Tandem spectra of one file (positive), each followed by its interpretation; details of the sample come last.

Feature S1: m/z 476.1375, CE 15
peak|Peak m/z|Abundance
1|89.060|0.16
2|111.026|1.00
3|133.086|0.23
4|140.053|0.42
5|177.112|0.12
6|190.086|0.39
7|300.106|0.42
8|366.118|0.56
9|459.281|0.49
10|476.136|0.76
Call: Mass differences fit C6H8O6 to 300.106. Low-mass fragments fit 133.086 C6H13O3+, 89.060 C4H9O2+. Possible markers: 133.086 (polyethylene glycol unit), 89.060 (polyethylene glycol unit). No formula scored well. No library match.

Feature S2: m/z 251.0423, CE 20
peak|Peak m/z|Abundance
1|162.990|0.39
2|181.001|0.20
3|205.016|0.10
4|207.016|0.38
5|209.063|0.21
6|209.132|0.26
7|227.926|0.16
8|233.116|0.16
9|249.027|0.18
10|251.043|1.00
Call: No formula scored well. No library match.

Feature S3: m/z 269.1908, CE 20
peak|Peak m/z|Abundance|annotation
1|85.065|0.05|C5H9O+
2|170.050|0.07|
3|209.133|0.10|C16H17+ loss of C3H8O
4|213.128|0.10|C15H17O+ loss of C4H8
5|227.144|0.15|C16H19O+ loss of C3H6
6|241.195|0.06|C18H25+ loss of CO
7|245.889|0.05|
8|246.887|0.11|
9|251.180|0.10|C19H23+ loss of H2O
10|269.191|1.00|C19H25O+ precursor
Call: Best ion formula, uncertain: C19H25O+. Estimated probability 0.54.

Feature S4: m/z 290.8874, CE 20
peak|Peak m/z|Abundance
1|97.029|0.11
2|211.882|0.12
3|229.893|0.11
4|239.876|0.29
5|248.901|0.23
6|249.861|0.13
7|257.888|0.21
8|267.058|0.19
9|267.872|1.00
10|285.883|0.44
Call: Reads as inorganic or metal-containing ion. Estimated probability 0.80.

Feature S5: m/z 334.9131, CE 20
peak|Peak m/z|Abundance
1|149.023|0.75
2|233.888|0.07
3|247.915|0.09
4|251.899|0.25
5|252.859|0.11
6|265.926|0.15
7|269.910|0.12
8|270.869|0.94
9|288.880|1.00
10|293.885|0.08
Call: Reads as inorganic or metal-containing ion. Estimated probability 0.80.

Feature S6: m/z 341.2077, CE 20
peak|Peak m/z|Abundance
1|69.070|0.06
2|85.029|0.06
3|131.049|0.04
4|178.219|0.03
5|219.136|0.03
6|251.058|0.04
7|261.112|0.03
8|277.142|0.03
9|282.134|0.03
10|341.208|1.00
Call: Mass differences fit C3H9N to 282.134. Low-mass fragments fit 85.029 C4H5O2+, 69.070 C5H9+. No formula scored well. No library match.

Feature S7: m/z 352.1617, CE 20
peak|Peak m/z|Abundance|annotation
1|100.076|0.30|C5H10NO+
2|123.081|0.12|C8H11O+
3|141.091|0.07|C8H13O2+
4|171.084|0.12|C9H15OS+
5|176.071|0.13|C10H10NO2+
6|235.083|0.16|C10H19O2S2+
7|240.160|0.08|C13H22NO3+
8|255.054|0.08|
9|288.163|1.00|C14H26NO3S+ loss of CH4OS
10|352.160|0.33|C15H30NO4S2+ precursor
Call: Best ion formula, uncertain: C15H30NO4S2+. Estimated probability 0.69.

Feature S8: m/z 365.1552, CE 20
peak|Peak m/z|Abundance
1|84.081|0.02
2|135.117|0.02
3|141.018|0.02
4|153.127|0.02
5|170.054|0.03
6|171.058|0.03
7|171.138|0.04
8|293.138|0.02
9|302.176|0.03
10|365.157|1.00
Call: Low-mass fragments fit 171.138 C10H19O2+, 153.127 C10H17O+, 135.117 C10H15+, 84.081 C5H10N+. Possible markers: 84.081 (lysine or pipecolate immonium). No formula scored well. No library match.

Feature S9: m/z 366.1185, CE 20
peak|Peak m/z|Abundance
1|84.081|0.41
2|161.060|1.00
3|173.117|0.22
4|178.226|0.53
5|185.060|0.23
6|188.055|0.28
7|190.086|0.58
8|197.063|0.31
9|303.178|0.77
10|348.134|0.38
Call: Best ion formula, uncertain: C17H20NO8+. A better scan would help confirm this.

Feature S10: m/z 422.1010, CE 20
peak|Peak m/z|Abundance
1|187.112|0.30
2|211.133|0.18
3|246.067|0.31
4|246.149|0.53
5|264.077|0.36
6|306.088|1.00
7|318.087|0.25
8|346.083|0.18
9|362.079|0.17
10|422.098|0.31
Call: Mass differences fit C2H4O2 to 362.079. No formula scored well. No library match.

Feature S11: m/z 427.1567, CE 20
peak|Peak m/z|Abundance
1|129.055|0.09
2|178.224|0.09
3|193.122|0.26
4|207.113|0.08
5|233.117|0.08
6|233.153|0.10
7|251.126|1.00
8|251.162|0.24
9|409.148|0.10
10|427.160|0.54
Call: Mass differences fit C6H8O6 to 251.126. Low-mass fragments fit 129.055 C6H9O3+. Formula candidates: C18H28NaO10+ (score 0.25, explains 68%). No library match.

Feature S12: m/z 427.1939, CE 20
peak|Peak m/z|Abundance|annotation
1|85.101|0.04|C6H13+
2|178.227|0.12|
3|217.032|0.07|C6H10NaO7+
4|233.152|0.09|C13H22NaO2+
5|251.056|0.04|
6|251.126|0.34|C12H20NaO4+
7|251.162|0.89|C13H24NaO3+
8|255.054|0.06|
9|409.182|0.16|
10|427.194|1.00|C19H32NaO9+ precursor
Call: Likely formula C19H32O9 ([M+Na]+, ion C19H32NaO9+). Estimated probability 0.88.

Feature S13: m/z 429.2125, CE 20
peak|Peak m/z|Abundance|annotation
1|217.122|0.10|C14H17O2+
2|217.159|0.17|C15H21O+
3|235.132|0.08|C14H19O3+
4|235.170|1.00|C15H23O2+
5|253.087|0.09|
6|253.143|0.31|
7|253.180|0.23|C15H25O3+
8|288.072|0.28|
9|359.029|0.19|
10|429.214|0.11|C21H33O9+ precursor
Call: Best ion formula, uncertain: C21H33O9+. Estimated probability 0.75.

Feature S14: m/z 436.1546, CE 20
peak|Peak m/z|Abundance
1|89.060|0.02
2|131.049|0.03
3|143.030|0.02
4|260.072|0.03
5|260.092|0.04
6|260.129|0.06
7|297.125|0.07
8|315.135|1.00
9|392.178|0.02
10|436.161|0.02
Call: Formula candidates: C20H26N3O6S+ (score 0.29, explains 78%). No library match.

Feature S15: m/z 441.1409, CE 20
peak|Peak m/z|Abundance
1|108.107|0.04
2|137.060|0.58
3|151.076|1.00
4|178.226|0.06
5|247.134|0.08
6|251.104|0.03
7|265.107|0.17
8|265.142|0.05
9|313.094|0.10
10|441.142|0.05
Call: Formula candidates: C21H21N4O7+ (score 0.50, explains 72%). Top candidate: [M+H]+ of C21H20N4O7. Under C21H21N4O7+: main product ions: 313.094 C15H13N4O4+, 265.107 C14H17O5+, 151.076 C9H11O2+, 137.060 C8H9O2+. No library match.

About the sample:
Study organism: Homo sapiens
Project: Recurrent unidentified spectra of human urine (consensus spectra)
